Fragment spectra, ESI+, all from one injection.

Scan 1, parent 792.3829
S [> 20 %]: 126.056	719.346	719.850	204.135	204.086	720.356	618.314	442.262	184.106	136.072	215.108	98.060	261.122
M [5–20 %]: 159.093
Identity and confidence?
By mass alone: 126.056 C6H8NO2+, 98.060 C5H8NO+. RT 117 s.

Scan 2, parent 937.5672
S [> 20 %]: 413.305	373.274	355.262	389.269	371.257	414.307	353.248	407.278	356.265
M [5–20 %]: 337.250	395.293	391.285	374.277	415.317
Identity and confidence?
Unassigned. RT 155 s.

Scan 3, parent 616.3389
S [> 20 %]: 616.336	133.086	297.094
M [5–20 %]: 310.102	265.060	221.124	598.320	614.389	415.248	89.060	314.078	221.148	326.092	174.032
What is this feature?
By mass alone: 89.060 C4H9O2+. Often a marker: 89.060 (polyethylene glycol unit); isomers are possible. RT 287 s.

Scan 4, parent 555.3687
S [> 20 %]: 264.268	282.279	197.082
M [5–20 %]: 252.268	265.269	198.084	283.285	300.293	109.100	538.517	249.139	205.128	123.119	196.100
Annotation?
Ion formula probably C34H51O6+. Another ion of the same compound would help confirm this. Much of the strong signal is not assigned to this ion. RT 388 s.

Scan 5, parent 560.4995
S [> 20 %]: 264.269 [C18H34N+]
M [5–20 %]: 252.272	300.289 [C18H38NO2+]	280.301 [C19H38N+]	141.163	97.099	250.246	256.265	236.235 [C14H31NNa+]	297.284	197.192	179.147	254.247 [C16H32NO+]	264.044
What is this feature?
Ion formula probably C34H67NNaO3+. RT 443 s.

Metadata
Sample origin: Mus musculus
Instrument: impact
Genotype: ApoE knockout
Material: feces
Title: ApoE-Knockout Mice Hypoxia Antibiotics
Tags: Fecal, Mouse, Hypoxia
Repository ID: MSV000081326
